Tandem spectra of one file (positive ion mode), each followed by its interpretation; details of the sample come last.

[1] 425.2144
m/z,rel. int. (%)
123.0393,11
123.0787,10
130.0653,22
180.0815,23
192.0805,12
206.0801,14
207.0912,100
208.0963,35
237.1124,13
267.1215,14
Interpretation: Best ion formula, uncertain: C20H34NaO8+. The call may need more than this one scan. Some main peaks are unassigned, so the spectrum may be mixed. RT 5.6 min.

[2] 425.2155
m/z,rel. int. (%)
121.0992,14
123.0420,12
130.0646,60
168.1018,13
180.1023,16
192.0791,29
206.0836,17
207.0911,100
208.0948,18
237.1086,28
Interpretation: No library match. Formula: undetermined. Low-mass fragments fit 168.1018 C9H14NO2+, 130.0646 C9H8N+. RT 5.6 min.

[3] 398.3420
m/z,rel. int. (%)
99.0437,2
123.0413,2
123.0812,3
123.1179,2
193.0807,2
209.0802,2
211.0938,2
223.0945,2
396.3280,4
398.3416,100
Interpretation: The ion is C27H44NO+. This scan alone may not settle the call. RT 5.6 min.

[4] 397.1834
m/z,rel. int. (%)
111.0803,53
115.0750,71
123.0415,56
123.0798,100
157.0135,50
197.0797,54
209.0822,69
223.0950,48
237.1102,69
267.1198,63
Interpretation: Best ion formula, uncertain: C18H30NaO8+. The call may need more than this one scan. RT 5.7 min.
Peak assignments: m/z 267.1198 C12H20NaO5+ (C6H10O3 lost); m/z 223.0950 C12H15O4+ (C6H15NaO4 lost); m/z 157.0135 C6H5O5+; m/z 115.0750 C6H11O2+; m/z 111.0803 C7H11O+

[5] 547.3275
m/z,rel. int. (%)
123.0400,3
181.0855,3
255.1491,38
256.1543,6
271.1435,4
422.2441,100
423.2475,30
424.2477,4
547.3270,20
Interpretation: Likely formula C32H42N4O4 ([M+H]+, ion C32H43N4O4+). Likely class: Tetrapyrroles and derivatives. RT 5.7 min.
Peak assignments: m/z 547.3270 precursor; m/z 255.1491 C16H19N2O+

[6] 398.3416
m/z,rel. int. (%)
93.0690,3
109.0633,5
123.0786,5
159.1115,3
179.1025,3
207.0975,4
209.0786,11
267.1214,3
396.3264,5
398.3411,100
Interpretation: The ion is C27H44NO+. This scan alone may not settle the call. RT 5.7 min.

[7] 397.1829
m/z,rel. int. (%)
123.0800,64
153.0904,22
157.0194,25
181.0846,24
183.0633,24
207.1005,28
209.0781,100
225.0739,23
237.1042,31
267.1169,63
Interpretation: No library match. Formula: undetermined. RT 5.7 min.

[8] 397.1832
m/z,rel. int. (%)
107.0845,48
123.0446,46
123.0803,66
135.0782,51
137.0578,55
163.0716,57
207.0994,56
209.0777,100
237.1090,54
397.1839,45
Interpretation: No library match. Formula: undetermined. RT 5.7 min.

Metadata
Species named by the depositors: Homo sapiens
Acquired on: maXis
Run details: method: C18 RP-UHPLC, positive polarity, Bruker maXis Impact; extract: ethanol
Data set: CIAO C18-LC-MS/MS Positive Polarity
Accession: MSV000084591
